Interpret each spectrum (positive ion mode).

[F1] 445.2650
72.0814	16	C4H10N+
86.0956	90	C5H12N+
88.0392	7	C3H6NO2+
102.0540	7	C4H8NO2+
110.0703	27	C5H8N3+
120.0790	12
127.0490	9	C5H7N2O2+
127.0865	7	C6H11N2O+
129.1012	17
136.0737	16
142.0868	7	C7H12NO2+
147.1132	7	C6H15N2O2+
155.0805	7	C7H11N2O2+
157.1323	9	C8H17N2O+
159.0918	11	C10H11N2+
173.1278	11	C8H17N2O2+
175.1183	7	C6H15N4O2+
183.1110	15
183.1494	9	C10H19N2O+
184.0700	7	C7H10N3O3+
185.1645	20	C10H21N2O+
187.1071	100	C8H15N2O3+
197.1275	10	C10H17N2O2+
199.1802	38	C11H23N2O+
200.1382	8	C9H18N3O2+
201.1230	56	C9H17N2O3+
203.1373	10	C9H19N2O3+
213.1585	7	C11H21N2O2+
215.1017	22	C9H15N2O4+
215.1385	55	C10H19N2O3+
217.1555	24	C10H21N2O3+
219.1322	8	C9H19N2O4+
227.1740	17	C12H23N2O2+
229.1182	71	C10H17N2O4+
230.1229	11
243.1325	36	C11H19N2O4+
Result: Likely formula C20H36N4O7 ([M+H]+, ion C20H37N4O7+). Estimated probability 0.81. tR 181 s.

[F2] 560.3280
86.0960	20	C5H12N+
102.0542	5	C4H8NO2+
106.0492	7	C3H8NO3+
185.1640	100	C10H21N2O+
186.1667	11
197.1278	21	C10H17N2O2+
201.1227	7	C9H17N2O3+
213.1593	91	C11H21N2O2+
214.1620	12
215.1381	51	C10H19N2O3+
216.1416	6
219.1337	10	C9H19N2O4+
225.1229	6	C11H17N2O3+
229.1177	17	C10H17N2O4+
243.1331	17	C11H19N2O4+
312.1550	3
330.1661	4	C14H24N3O6+
342.2016	61	C16H28N3O5+
343.2048	13
348.1757	6	C14H26N3O7+
427.2907	4
455.2850	5	C22H39N4O6+
Result: Tentatively CCC(C)C(NC(=O)C(NC(=O)C(CC(C)C)NC(=O)C(N)CCC(=O)O)C(C)C)C(=O)NC(CO)C(=O)O or a related isomer (C25H45N5O9, [M+H]+). Estimated probability 0.52. tR 177 s.

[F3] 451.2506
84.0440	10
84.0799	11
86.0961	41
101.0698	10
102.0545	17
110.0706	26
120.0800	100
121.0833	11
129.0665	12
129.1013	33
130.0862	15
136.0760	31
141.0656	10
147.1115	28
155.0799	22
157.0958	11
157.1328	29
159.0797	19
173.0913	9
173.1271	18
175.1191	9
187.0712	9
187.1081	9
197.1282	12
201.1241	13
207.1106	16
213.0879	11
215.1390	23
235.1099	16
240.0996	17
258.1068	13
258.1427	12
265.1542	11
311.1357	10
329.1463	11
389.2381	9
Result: Small ions: 147.1115 C6H15N2O2+, 136.0760 C8H10NO+, 102.0545 C4H8NO2+, 101.0698 C4H9N2O+, 86.0961 C5H12N+, 84.0799 C5H10N+, 84.0440 C4H6NO+. No confident formula. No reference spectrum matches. tR 175 s.

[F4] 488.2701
70.0649	15	C4H8N+
86.0959	90	C5H12N+
102.0546	21	C4H8NO2+
110.0705	20	C5H8N3+
120.0809	21
129.1012	22
136.0750	18	C8H10NO+
141.1016	14	C7H13N2O+
142.1223	14	C8H16NO+
143.1174	15	C7H15N2O+
147.0739	15
147.1121	22	C6H15N2O2+
157.1335	32	C8H17N2O+
159.0907	28	C10H11N2+
170.0593	30	C11H8NO+
183.1120	23	C9H15N2O2+
183.1489	32	C10H19N2O+
185.1281	25	C9H17N2O2+
187.1055	25
187.1447	26	C9H19N2O2+
197.1271	25	C10H17N2O2+
201.1226	94	C9H17N2O3+
203.1022	22	C8H15N2O4+
211.1439	15	C11H19N2O2+
213.0855	15	C9H13N2O4+
215.1384	27	C10H19N2O3+
229.1182	100	C10H17N2O4+
229.1521	23
230.1182	18	C14H16NO2+
231.1002	18	C14H15O3+
243.1349	15	C11H19N2O4+
244.1645	59	C11H22N3O3+
302.1358	23
325.1866	31
341.1809	16	C15H25N4O5+
342.2046	17
Result: Ion formula probably C21H38N5O8+. Estimated probability 0.69. tR 176 s.

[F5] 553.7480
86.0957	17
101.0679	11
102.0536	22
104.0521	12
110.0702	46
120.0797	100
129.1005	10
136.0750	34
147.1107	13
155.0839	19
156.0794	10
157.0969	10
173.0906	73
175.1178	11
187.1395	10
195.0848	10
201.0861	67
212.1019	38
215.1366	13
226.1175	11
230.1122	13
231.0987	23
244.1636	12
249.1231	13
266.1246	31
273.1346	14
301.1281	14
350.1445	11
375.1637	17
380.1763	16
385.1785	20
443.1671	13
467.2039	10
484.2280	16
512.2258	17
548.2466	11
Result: Small ions: 102.0536 C4H8NO2+, 86.0957 C5H12N+. No confident formula. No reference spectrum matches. tR 179 s.

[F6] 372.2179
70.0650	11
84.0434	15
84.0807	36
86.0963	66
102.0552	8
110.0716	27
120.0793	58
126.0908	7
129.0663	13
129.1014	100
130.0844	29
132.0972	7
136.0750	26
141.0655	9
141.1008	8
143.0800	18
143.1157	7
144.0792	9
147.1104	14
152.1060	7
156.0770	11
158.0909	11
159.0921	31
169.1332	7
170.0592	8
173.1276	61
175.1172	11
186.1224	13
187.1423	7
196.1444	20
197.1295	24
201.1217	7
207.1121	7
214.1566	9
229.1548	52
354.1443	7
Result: Small ions: 102.0552 C4H8NO2+, 86.0963 C5H12N+, 84.0807 C5H10N+, 70.0650 C4H8N+. No confident formula. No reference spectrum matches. tR 180 s.

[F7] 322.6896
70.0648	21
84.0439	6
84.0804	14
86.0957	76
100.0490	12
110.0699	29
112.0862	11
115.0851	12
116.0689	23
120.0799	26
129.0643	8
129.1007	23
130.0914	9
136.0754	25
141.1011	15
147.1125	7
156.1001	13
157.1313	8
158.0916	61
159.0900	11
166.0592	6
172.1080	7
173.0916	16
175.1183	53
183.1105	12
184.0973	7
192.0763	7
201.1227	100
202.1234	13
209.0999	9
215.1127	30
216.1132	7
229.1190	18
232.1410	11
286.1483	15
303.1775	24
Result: Small ions: 115.0851 C5H11N2O+, 86.0957 C5H12N+, 84.0804 C5H10N+, 84.0439 C4H6NO+, 70.0648 C4H8N+. No confident formula. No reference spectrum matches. tR 172 s.

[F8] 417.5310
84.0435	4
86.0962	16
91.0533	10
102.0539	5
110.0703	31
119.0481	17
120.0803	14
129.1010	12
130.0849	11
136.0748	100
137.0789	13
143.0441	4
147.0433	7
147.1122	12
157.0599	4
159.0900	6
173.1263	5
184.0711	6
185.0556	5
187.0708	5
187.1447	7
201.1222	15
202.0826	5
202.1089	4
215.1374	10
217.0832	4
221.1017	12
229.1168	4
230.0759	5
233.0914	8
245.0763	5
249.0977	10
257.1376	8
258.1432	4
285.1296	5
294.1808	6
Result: Small ions: 102.0539 C4H8NO2+, 86.0962 C5H12N+. No confident formula. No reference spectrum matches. tR 179 s.

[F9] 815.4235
185.1276	19	C9H17N2O2+
186.0877	21	C7H12N3O3+
187.0717	14
257.1247	17
258.1085	41
286.1387	78
299.1717	14
300.1556	32
329.1455	21
329.1823	19
343.2008	16
357.1772	100
358.1794	23
370.2058	13
371.1930	69
372.1923	15
383.1902	15
428.2107	20
442.2279	55
442.2639	44
443.2646	13
459.2516	15
470.2614	77
471.2623	20
496.2782	16
541.2976	69
542.2981	20
610.3091	20
638.3137	28
655.3375	32
656.3411	18
709.3498	25
726.3753	62	C31H52N9O11+ loss of C3H7NO2
727.3784	28
798.3979	20	C34H56N9O13+ loss of NH3
815.4217	97	C34H59N10O13+ (precursor)
Result: Ion formula probably C34H59N10O13+. Estimated probability 0.69. tR 173 s.

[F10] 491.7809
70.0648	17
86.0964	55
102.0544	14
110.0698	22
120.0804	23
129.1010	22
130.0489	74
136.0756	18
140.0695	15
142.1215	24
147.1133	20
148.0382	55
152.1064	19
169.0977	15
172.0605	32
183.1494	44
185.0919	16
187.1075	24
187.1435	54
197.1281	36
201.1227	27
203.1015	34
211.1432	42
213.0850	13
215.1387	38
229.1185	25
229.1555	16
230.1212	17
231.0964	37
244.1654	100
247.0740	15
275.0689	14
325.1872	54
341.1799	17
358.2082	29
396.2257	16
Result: Small ions: 102.0544 C4H8NO2+, 86.0964 C5H12N+, 70.0648 C4H8N+. No confident formula. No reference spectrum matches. tR 176 s.

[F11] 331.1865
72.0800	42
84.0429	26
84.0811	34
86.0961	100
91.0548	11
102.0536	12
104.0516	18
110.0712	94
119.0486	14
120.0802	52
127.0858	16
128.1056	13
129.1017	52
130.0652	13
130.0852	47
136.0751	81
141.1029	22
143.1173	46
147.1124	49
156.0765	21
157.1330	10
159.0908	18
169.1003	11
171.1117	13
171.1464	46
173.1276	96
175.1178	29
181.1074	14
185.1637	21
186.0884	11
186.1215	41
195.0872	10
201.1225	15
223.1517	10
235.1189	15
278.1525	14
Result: Neutral losses: C8H13NO5 to 128.1056. Small ions: 141.1029 C7H13N2O+, 130.0652 C9H8N+, 102.0536 C4H8NO2+, 91.0548 C7H7+, 86.0961 C5H12N+, 84.0811 C5H10N+, 72.0800 C4H10N+. No confident formula. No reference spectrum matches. tR 174 s.

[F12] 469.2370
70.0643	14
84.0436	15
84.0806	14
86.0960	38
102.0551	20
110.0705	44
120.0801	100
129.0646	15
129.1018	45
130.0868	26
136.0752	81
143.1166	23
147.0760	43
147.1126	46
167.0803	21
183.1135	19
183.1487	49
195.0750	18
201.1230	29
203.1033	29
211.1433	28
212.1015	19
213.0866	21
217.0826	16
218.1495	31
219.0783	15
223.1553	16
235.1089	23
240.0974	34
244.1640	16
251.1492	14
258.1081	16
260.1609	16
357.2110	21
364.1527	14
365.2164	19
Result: Small ions: 130.0868 C6H12NO2+, 102.0551 C4H8NO2+, 86.0960 C5H12N+, 84.0806 C5H10N+, 70.0643 C4H8N+. Formula candidates: C23H37N2O6S+ 0.12. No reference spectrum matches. tR 173 s.

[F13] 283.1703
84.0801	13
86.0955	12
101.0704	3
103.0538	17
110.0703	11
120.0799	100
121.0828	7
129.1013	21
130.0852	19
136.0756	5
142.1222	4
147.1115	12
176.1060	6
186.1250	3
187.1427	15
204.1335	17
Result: Small ions: 103.0538 C8H7+. No confident formula. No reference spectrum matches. tR 174 s.

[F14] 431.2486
70.0653	5	C4H8N+
84.0441	7	C4H6NO+
84.0796	6	C5H10N+
86.0958	63	C5H12N+
87.0997	6
102.0552	7	C4H8NO2+
110.0703	21	C5H8N3+
120.0798	24
127.0857	6	C6H11N2O+
129.1022	12
130.0485	5
130.0857	5	C6H12NO2+
132.1014	8	C6H14NO2+
136.0752	11	C8H10NO+
141.0649	6	C6H9N2O2+
141.1013	10	C7H13N2O+
147.1106	7
156.1029	7
159.0741	6
169.1332	8	C9H17N2O+
173.0912	5	C7H13N2O3+
173.1276	14	C8H17N2O2+
175.1197	6
183.1116	18	C9H15N2O2+
185.1655	11	C10H21N2O+
187.1430	9	C9H19N2O2+
197.1254	6	C5H17N4O4+
200.1365	7
201.1225	100	C9H17N2O3+
202.1248	13
203.1375	23	C9H19N2O3+
215.1390	15	C10H19N2O3+
229.1177	37	C10H17N2O4+
229.1527	13	C11H21N2O3+
230.1187	8
243.1381	6	C16H19O2+
Result: Likely formula C19H34N4O7 ([M+H]+, ion C19H35N4O7+). Estimated probability 0.87. tR 179 s.

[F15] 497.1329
76.0214	8	C2H6NS+
84.0441	4
120.0431	3
130.0491	100	C5H8NO3+
131.0522	7
142.0317	8	C6H8NOS+
144.0106	3
145.0594	4	C5H9N2O3+
148.0385	69	C8H6NO2+
149.0417	7
162.0219	12	C5H8NO3S+
170.0258	7	C7H8NO2S+
172.0597	39	C7H10NO4+
173.0630	3
179.0477	17
179.0796	3
189.0318	11
229.0634	11
233.0590	5
245.0584	5
247.0740	26
248.0774	3
257.0579	5
275.0690	31
276.0720	4
282.0896	5	C12H16N3O3S+
Result: Likely formula C20H24N4O9S ([M+H]+, ion C20H25N4O9S+). Estimated probability 0.81. tR 177 s.
Chance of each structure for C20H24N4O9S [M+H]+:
  CC(=O)NC(CCC(=O)NC(CSC(=O)c1ccccc1NC=O)C(=O)NCC(=O)O)C(=O)O (in silico): 10%
  none of these: 90%

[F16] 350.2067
84.0446	3
86.0959	17	C5H12N+
91.0533	4	C7H7+
103.0548	4
110.0709	16	C5H8N3+
116.0699	3
120.0799	100
121.0826	6
129.1006	7
130.0870	5	C6H12NO2+
136.0742	19	C8H10NO+
147.1127	5	C6H15N2O2+
158.0921	4
159.0891	4
159.1140	3
175.1184	6
201.1249	5
203.1369	5
233.1628	7	C14H21N2O+
Result: Likely formula C18H27N3O4 ([M+H]+, ion C18H28N3O4+). Estimated probability 0.95. tR 172 s.
Chance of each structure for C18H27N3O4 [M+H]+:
  Phe-Leu-Ala, CC(C)CC(NC(=O)C(N)Cc1ccccc1)C(=O)NC(C)C(=O)O: 14%
  Phe-Ala-Ile, CCC(C)C(NC(=O)C(C)NC(=O)C(N)Cc1ccccc1)C(=O)O: 7%
  Phe-Ile-Ala, CCC(C)C(NC(=O)C(N)Cc1ccccc1)C(=O)NC(C)C(=O)O: 6%
  none of these: 73%

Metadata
Sample origin: Mus musculus
Acquired on: impact
Method: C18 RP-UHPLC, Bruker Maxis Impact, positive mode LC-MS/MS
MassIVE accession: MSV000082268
